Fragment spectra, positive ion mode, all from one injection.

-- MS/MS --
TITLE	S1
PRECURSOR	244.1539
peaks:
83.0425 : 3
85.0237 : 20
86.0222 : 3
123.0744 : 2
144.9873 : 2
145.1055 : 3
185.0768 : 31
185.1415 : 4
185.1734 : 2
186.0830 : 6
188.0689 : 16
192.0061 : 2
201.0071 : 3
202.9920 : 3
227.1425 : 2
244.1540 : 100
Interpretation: Composition C12H22NO4+; not identified further. A better scan would help confirm this. Eluted at 2.0 min.

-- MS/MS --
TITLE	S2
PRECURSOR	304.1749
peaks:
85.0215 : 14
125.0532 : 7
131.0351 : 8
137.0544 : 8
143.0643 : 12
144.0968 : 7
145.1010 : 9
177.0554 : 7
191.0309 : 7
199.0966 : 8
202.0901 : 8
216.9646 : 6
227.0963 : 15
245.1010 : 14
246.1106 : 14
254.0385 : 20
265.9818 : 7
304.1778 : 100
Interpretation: Neutral losses: C3H9N to 245.1010. By mass alone: 145.1010 C11H13+. Eluted at 2.0 min.

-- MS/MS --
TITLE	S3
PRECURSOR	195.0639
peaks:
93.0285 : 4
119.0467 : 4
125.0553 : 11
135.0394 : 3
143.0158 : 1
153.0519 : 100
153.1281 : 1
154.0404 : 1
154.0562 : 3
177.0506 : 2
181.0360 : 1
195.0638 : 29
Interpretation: Composition C10H11O4+; not identified further. A better scan would help confirm this. Much of the strong signal is not assigned to this ion. Eluted at 2.0 min.

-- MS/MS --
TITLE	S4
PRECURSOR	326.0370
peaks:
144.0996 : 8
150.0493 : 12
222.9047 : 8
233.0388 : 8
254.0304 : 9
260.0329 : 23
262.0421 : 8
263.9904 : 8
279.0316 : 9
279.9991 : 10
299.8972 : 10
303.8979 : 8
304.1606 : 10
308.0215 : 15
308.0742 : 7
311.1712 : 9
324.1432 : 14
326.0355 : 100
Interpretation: Ion formula probably C11H12N5O3S2+. A better scan would help confirm this. Eluted at 2.1 min.

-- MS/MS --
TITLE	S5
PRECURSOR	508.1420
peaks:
80.9448 : 8
129.0969 : 4
136.0709 : 5 <C3H10N3O3+>
150.0887 : 5
151.0962 : 32 <C6H15O4+>
166.0706 : 6 <C5H12NO5+>
168.0959 : 16
180.0495 : 8 <C5H10NO6+>
194.8890 : 6
198.0576 : 100 <C9H12NO2S+>
199.0580 : 6
200.0459 : 5
234.0987 : 7
276.0820 : 4
312.0865 : 4
315.1110 : 10
381.0119 : 4
407.0532 : 4 <C17H15N2O8S+>
Interpretation: Ion formula probably C22H26N3O9S+. Eluted at 2.1 min.
Possible structures for C22H25N3O9S [M+H]+ (probability): COc1c(C)cnc(CS(=O)c2nc3ccc(OC4OC(C(=O)O)C(O)C(O)C4O)cc3[nH]2)c1C (in silico): 14% | not listed: 86%

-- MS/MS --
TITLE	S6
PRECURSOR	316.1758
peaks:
85.0108 : 4
105.0291 : 4
127.0731 : 13 <C7H11O2+>
137.0601 : 5 <C8H9O2+ (*COC(=O)c1ccccc1)>
137.0880 : 5
149.0583 : 100 <C9H9O2+ (*CCOC(=O)c1ccccc1)>
150.0615 : 15
159.0682 : 5
222.9876 : 9
232.9779 : 5
254.9180 : 4
257.0453 : 5
257.1254 : 5
269.1267 : 7
269.1550 : 5
276.1225 : 4
290.1096 : 6
300.0359 : 5
Interpretation: Likely 2-[2-[2-(2-hydroxyethoxy)ethoxy]ethoxy]ethyl benzoate, O=C(OCCOCCOCCOCCO)c1ccccc1 (C15H22O6, [M+NH4]+). Eluted at 2.1 min.
Possible structures for C15H22O6 [M+NH4]+ (probability): 2-[2-[2-(2-hydroxyethoxy)ethoxy]ethoxy]ethyl benzoate, O=C(OCCOCCOCCOCCO)c1ccccc1: 71% | not listed: 29%

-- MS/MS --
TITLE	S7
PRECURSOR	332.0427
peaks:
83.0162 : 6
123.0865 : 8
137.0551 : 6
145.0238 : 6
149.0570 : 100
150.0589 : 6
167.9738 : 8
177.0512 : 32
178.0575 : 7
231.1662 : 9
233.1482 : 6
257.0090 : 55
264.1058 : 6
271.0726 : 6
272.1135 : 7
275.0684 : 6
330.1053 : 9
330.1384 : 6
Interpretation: Ion formula probably C12H14NO8S+. Much of the strong signal is not assigned to this ion. Eluted at 2.1 min.

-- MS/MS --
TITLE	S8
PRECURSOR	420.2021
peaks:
199.1107 : 2 <C14H15O+>
201.1265 : 3 <C14H17O+>
215.1410 : 1 <C15H19O+>
227.1415 : 1 <C16H19O+>
244.1691 : 14 <C16H22NO+>
245.1729 : 2
420.2020 : 100 <C22H30NO7+ precursor>
Interpretation: Tentatively O=C(O)C1OC(Oc2ccc3c(c2)C24CCCCC2C(C3)NCC4)C(O)C(O)C1O or a related isomer (C22H29NO7, [M+H]+). Likely class: Morphinans. Eluted at 2.1 min.
Possible structures for C22H29NO7 [M+H]+ (probability): O=C(O)C1OC(Oc2ccc3c(c2)C24CCCCC2C(C3)NCC4)C(O)C(O)C1O: 68% | O=C(O)C1OC(Oc2ccc3c(c2)C24CCNC(CC2)CC4CC3)C(O)C(O)C1O: 4% | not listed: 28%

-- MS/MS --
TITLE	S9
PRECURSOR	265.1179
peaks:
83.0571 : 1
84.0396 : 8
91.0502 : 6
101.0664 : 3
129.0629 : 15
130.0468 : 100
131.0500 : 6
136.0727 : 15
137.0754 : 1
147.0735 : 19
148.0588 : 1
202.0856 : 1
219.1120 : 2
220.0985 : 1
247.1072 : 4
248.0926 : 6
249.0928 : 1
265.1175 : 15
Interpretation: Composition C13H17N2O4+; not identified further. A better scan would help confirm this. Much of the strong signal is not assigned to this ion. Eluted at 2.2 min.

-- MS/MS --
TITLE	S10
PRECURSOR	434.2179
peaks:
199.1093 : 1 <C14H15O+>
201.1266 : 2 <C14H17O+>
258.1854 : 23 <C17H24NO+>
259.1875 : 4
434.2184 : 100 <C23H32NO7+ precursor>
Interpretation: Tentatively dextrorphan O-glucuronide, CN1CCC23CCCCC2C1Cc1ccc(OC2OC(C(=O)O)C(O)C(O)C2O)cc13 or a related isomer (C23H31NO7, [M+H]+). Likely class: Morphinans. Eluted at 2.2 min.
Possible structures for C23H31NO7 [M+H]+ (probability): dextrorphan O-glucuronide, CN1CCC23CCCCC2C1Cc1ccc(OC2OC(C(=O)O)C(O)C(O)C2O)cc13: 68% | C[N+]1(C2OC(C(=O)[O-])C(O)C(O)C2O)CCC23CCCCC2C1Cc1ccc(O)cc13 (in silico): 3% | not listed: 29%

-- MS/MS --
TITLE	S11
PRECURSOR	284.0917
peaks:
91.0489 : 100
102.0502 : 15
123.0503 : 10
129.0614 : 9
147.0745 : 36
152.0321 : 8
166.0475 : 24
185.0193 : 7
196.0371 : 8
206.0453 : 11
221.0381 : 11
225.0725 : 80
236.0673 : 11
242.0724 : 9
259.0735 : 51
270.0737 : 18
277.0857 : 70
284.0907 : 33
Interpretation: Neutral losses: C6H6 to 206.0453. By mass alone: 147.0745 C5H11N2O3+. Eluted at 2.2 min.

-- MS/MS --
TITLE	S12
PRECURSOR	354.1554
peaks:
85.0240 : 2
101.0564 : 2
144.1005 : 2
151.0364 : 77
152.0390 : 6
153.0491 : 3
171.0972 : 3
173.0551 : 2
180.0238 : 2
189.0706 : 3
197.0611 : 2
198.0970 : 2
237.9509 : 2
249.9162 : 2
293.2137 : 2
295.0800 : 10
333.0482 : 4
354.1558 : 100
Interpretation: Ion formula probably C17H24NO7+. A better scan would help confirm this. Eluted at 2.2 min.

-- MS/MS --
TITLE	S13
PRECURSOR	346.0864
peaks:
104.9951 : 4
116.0603 : 5
135.0512 : 31
136.0510 : 7 <C6H6N3O+>
151.0626 : 4
163.0675 : 4
164.0735 : 5
167.0910 : 11
168.0567 : 5
196.0489 : 5 <C11H6N3O+>
200.0441 : 7 <C10H6N3O2+>
201.1238 : 11
212.0359 : 31 <C9H10NO3S+>
214.0609 : 6 <C11H8N3O2+>
224.9921 : 5
229.1218 : 5
313.1070 : 8
346.0876 : 100 <C16H16N3O4S+ precursor>
Interpretation: Likely formula C16H15N3O4S ([M+H]+, ion C16H16N3O4S+). Likely class: Benzimidazoles. A better scan would help confirm this. Eluted at 2.2 min.
Possible structures for C16H15N3O4S [M+H]+ (probability): COc1c(C(=O)O)cnc(CSc2nc3ccc(O)cc3[nH]2)c1C (in silico): 17% | not listed: 83%

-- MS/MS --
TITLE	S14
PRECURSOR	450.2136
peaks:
143.0485 : 1
167.0614 : 1
173.0478 : 1
199.1088 : 1 <C14H15O+>
200.1147 : 1
201.1251 : 3 <C14H17O+>
217.1152 : 1
244.0882 : 1
256.1740 : 1
257.1803 : 1
258.1469 : 1
274.1801 : 16 <C17H24NO2+>
275.1835 : 3
276.1900 : 1
291.0841 : 1
407.1963 : 1
432.1968 : 1
450.2131 : 100 <C23H32NO8+ precursor>
Interpretation: Likely formula C23H31NO8 ([M+H]+, ion C23H32NO8+). Eluted at 2.2 min.
Possible structures for C23H31NO8 [M+H]+ (probability): C[N+]1([O-])CCC23CCCCC2C1Cc1ccc(OC2OC(C(=O)O)C(O)C(O)C2O)cc13 (in silico): 11% | CN1CCC23CCCCC2C1C(O)c1ccc(OC2OC(C(=O)O)C(O)C(O)C2O)cc13: 11% | not listed: 78%

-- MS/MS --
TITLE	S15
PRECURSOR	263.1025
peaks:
116.0676 : 32
120.0739 : 12
130.0469 : 41
152.0272 : 9
157.0739 : 100 <C10H9N2+>
158.0540 : 13
158.0768 : 12
175.0848 : 66 <C10H11N2O+>
191.1032 : 19
203.0782 : 43
204.0830 : 13
209.1175 : 22
217.0948 : 20 <C12H13N2O2+>
218.1026 : 10
221.0924 : 58 <C11H13N2O3+>
227.1204 : 11
245.0934 : 43 <C13H13N2O3+>
263.1004 : 45 <C13H15N2O4+ precursor>
Interpretation: Likely formula C13H14N2O4 ([M+H]+, ion C13H15N2O4+). A better scan would help confirm this. Eluted at 2.3 min.

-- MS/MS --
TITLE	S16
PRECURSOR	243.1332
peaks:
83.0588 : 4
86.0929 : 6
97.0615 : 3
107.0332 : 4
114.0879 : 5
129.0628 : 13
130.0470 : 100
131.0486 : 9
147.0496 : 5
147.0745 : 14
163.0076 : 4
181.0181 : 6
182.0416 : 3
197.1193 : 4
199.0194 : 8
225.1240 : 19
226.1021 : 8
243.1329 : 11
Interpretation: Likely formula C11H18N2O4 ([M+H]+, ion C11H19N2O4+). Much of the strong signal is not assigned to this ion. Eluted at 2.3 min.

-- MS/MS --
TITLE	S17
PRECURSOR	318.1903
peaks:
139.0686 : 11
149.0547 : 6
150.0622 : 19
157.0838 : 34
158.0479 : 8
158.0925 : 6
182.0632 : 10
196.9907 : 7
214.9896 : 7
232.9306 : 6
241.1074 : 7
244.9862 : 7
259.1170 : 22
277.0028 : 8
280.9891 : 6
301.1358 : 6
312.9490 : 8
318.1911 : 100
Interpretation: Ion formula probably C15H28NO6+. A better scan would help confirm this. Eluted at 2.3 min.

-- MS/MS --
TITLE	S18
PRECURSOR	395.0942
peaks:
197.0756 : 4
199.0205 : 18 <C6H8NaO6+>
217.0300 : 7 <C6H10NaO7+>
217.0879 : 4
219.0622 : 100 <C10H12NaO4+>
220.0666 : 21
222.1619 : 6
223.1318 : 8
255.0737 : 4
300.1060 : 7
337.1137 : 10
352.1610 : 5
371.0305 : 6
378.3230 : 4
378.3554 : 6
393.0756 : 3
393.2056 : 5
395.0966 : 64 <C16H20NaO10+ precursor>
Interpretation: Likely formula C16H20O10 ([M+Na]+, ion C16H20NaO10+). Likely class: Organooxygen compounds. Eluted at 2.3 min.

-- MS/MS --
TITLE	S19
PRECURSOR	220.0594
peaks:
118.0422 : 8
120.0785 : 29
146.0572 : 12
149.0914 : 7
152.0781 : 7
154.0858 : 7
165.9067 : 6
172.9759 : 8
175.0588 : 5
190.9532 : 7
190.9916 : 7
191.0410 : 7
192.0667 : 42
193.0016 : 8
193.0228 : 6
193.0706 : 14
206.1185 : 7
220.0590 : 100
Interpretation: Ion formula probably C11H10NO4+. A better scan would help confirm this. Eluted at 2.3 min.

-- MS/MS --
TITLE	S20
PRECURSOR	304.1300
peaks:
83.0517 : 2
129.0629 : 16
130.0612 : 100 <C4H8N3O2+>
131.0440 : 2
131.0668 : 12
147.0747 : 39 <C5H11N2O3+>
158.0568 : 8
175.0923 : 9
176.0238 : 2
215.1111 : 2
221.0551 : 2
230.0245 : 2
241.1002 : 7
286.1134 : 3
287.1029 : 5 <C15H15N2O4+>
302.1785 : 2
302.2073 : 2
304.1281 : 22 <C15H18N3O4+ precursor>
Interpretation: Tentatively indol-3-ylacetylglutamine, NC(=O)CCC(NC(=O)Cc1c[nH]c2ccccc12)C(=O)O (C15H17N3O4, [M+H]+). Likely class: Carboxylic acids and derivatives. Eluted at 2.4 min.
Possible structures for C15H17N3O4 [M+H]+ (probability): indol-3-ylacetylglutamine, NC(=O)CCC(NC(=O)Cc1c[nH]c2ccccc12)C(=O)O: 64% | NC(=O)CCC(NC(=O)Cc1cc2ccccc2[nH]1)C(=O)O: 5% | not listed: 31%

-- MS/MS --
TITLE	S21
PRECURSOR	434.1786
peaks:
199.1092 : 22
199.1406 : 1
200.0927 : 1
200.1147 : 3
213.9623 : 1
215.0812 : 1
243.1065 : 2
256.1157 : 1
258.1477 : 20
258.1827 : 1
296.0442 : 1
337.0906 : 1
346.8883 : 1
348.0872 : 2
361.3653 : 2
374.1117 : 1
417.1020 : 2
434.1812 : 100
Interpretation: Neutral losses: C6H8O6 to 258.1477. Eluted at 2.4 min.

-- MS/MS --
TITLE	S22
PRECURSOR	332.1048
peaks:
86.0943 : 8
130.0637 : 17 <C9H8N+>
149.0574 : 100
151.1039 : 10
200.0710 : 13
224.0176 : 8
229.0398 : 8 <C12H9N2OS+>
241.0600 : 11 <C13H9N2O3+>
242.0775 : 9
271.0121 : 9
271.0309 : 10
281.1280 : 9
291.1023 : 10
298.1534 : 12
314.0970 : 55 <C16H16N3O2S+>
315.0925 : 13
330.1819 : 10
332.1063 : 37 <C16H18N3O3S+ precursor>
Interpretation: Tentatively COc1c(C)cnc(CS(=O)c2nc3ccc(O)cc3[nH]2)c1C (C16H17N3O3S, [M+H]+). A better scan would help confirm this. Eluted at 2.4 min.
Possible structures for C16H17N3O3S [M+H]+ (probability): COc1c(C)cnc(CS(=O)c2nc3ccc(O)cc3[nH]2)c1C: 64% | not listed: 36%

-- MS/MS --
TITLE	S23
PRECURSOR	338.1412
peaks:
85.0243 : 3
133.0605 : 4
135.0778 : 4
144.0396 : 3
145.0471 : 5
156.0085 : 3
179.0757 : 4
201.1273 : 11 <C14H17O+>
235.0940 : 3 <C13H15O4+>
245.0449 : 4
258.0196 : 3
258.1854 : 39 <C17H24NO+>
259.1902 : 11
260.1919 : 5
262.9401 : 3
276.0828 : 6
295.9904 : 4
338.1452 : 100
Interpretation: Likely formula C17H23NO4S ([M+H]+, ion C17H24NO4S+). Likely class: Morphinans. A better scan would help confirm this. Eluted at 2.4 min.
Possible structures for C17H23NO4S [M+H]+ (probability): CN1CCC23CCCCC2C1Cc1ccc(OS(=O)(=O)O)cc13 (in silico): 13% | not listed: 87%

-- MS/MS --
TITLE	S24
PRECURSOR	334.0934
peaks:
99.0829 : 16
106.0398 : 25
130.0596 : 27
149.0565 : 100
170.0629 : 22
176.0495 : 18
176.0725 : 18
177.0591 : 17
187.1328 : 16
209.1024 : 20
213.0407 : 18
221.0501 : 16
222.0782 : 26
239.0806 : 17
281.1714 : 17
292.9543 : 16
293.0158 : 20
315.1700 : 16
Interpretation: Ion formula probably C16H16NO7+. A better scan would help confirm this. Much of the strong signal is not assigned to this ion. Eluted at 2.4 min.

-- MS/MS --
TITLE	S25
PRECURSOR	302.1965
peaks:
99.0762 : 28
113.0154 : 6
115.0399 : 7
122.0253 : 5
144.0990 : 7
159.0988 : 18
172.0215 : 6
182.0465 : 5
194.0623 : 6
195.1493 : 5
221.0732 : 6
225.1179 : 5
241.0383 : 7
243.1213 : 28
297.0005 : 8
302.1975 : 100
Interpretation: Composition C15H28NO5+; not identified further. A better scan would help confirm this. Eluted at 2.4 min.

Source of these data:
Sample origin: Homo sapiens
Instrument: maXis
Run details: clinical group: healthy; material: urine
Data set: DrugMetabolism
Keywords: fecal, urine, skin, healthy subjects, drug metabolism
